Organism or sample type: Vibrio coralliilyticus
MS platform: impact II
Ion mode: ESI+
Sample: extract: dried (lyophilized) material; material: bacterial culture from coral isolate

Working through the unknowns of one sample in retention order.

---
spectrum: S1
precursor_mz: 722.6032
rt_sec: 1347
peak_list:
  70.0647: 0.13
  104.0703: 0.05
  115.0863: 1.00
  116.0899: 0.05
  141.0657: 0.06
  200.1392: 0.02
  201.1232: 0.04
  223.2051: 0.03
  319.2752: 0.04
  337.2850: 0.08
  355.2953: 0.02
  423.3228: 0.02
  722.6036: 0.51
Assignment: Low-mass fragments fit 141.0657 C6H9N2O2+, 115.0863 C5H11N2O+, 70.0647 C4H8N+.

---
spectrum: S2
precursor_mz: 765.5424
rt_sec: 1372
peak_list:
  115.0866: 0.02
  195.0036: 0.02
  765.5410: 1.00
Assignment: Ion formula probably C49H74NaO5+. This ion alone may not settle the call. Estimated probability 0.77.

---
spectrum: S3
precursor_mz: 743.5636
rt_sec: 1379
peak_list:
  70.0645: 0.04
  81.0703: 0.07  # C6H9+
  93.0697: 0.03
  95.0858: 0.11  # C7H11+
  97.1004: 0.03
  105.0691: 0.03
  107.0853: 0.04  # C8H11+
  109.1005: 0.12  # C8H13+
  115.0862: 0.34
  121.1009: 0.08  # C9H13+
  123.1169: 0.06  # C9H15+
  133.1009: 0.04
  135.1164: 0.11  # C10H15+
  145.1003: 0.03
  147.1156: 0.04  # C11H15+
  149.1315: 0.09  # C11H17+
  163.1478: 0.04  # C12H19+
  177.1619: 0.04
  195.0034: 0.11
  197.0805: 1.00  # C10H13O4+
  198.0842: 0.11
  231.1016: 0.03
  237.1120: 0.05  # C13H17O4+
  263.1250: 0.05
  743.5618: 0.26  # precursor
Assignment: Ion formula probably C49H75O5+. This ion alone may not settle the call. Estimated probability 0.53.

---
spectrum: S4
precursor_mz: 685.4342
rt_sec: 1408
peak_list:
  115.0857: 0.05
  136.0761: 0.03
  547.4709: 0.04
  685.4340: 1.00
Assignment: Ion formula probably C42H63NaO4P+. This ion alone may not settle the call.

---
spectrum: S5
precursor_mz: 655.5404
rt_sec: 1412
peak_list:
  70.0650: 0.03  # C4H8N+
  115.0864: 0.11  # C5H11N2O+
  121.0759: 0.02  # C7H9N2+
  373.2824: 0.33
  374.2863: 0.06
  399.2983: 0.27  # C23H40N2NaO2+
  400.3015: 0.05
  655.5376: 1.00  # precursor
Assignment: Ion formula probably C39H72N2NaO4+. Estimated probability 0.69.

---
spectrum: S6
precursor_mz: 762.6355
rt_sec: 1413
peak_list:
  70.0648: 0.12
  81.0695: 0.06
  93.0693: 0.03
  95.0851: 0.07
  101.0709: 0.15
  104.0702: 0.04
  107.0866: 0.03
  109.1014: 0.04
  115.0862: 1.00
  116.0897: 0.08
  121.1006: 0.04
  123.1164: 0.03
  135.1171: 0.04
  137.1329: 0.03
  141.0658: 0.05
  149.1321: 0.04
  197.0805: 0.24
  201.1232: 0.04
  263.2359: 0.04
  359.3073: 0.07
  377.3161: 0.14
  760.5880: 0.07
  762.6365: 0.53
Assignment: Low-mass fragments fit 115.0862 C5H11N2O+, 101.0709 C4H9N2O+, 95.0851 C7H11+, 81.0695 C6H9+, 70.0648 C4H8N+.

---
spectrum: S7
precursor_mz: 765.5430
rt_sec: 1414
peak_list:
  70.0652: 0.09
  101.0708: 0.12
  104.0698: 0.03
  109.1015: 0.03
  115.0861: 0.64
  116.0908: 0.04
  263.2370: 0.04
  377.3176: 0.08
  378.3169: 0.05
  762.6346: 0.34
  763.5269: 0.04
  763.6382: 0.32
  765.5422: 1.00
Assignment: Low-mass fragments fit 115.0861 C5H11N2O+, 101.0708 C4H9N2O+, 70.0652 C4H8N+.

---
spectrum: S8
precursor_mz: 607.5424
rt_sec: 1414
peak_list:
  70.0647: 0.15  # C4H8N+
  83.0855: 0.03
  115.0863: 1.00  # C5H11N2O+
  116.0703: 0.12  # C5H10NO2+
  133.0972: 0.04  # C5H13N2O2+
  141.0652: 0.03
  337.2859: 0.05
  338.2704: 0.03
  351.3009: 0.10  # C21H39N2O2+
  369.3112: 0.04  # C21H41N2O3+
  607.5400: 0.17  # precursor
Assignment: Ion formula probably C37H71N2O4+. This ion alone may not settle the call. Estimated probability 0.79.

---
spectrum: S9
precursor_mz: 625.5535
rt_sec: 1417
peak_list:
  70.0645: 0.28  # C4H8N+
  115.0865: 1.00  # C5H11N2O+
  116.0708: 0.16  # C5H10NO2+
  133.0977: 0.07
  373.2817: 0.11
  623.0322: 0.13
  623.5377: 0.07
  625.5515: 0.68  # precursor
Assignment: C37H73N2O5+; most likely C37H72N2O5 as [M+H]+. No structure assigned. Class: Carboxylic acids and derivatives. Estimated probability 0.99.
Ranked candidates for C37H72N2O5 [M+H]+: CCCCCCCCCCCCCCCC(=O)OC(CCCCCCCCCCCCC)CC(=O)NC(CCCN)C(=O)O: 0.20; CCCCCCCCCCCCCCCC(=O)OC(CCCCCCCC)CCCCCCC(=O)NC(CCCN)C(=O)O: 0.05; something else: 0.75

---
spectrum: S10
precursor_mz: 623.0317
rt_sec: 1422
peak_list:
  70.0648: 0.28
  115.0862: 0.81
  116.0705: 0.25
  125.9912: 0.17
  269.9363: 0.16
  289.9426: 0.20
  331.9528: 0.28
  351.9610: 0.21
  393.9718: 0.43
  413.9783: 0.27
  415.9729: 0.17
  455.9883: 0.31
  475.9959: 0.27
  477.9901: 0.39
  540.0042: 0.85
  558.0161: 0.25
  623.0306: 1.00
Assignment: Low-mass fragments fit 116.0705 C5H10NO2+, 115.0862 C5H11N2O+, 70.0648 C4H8N+. Possible markers: 70.0648 (proline immonium).
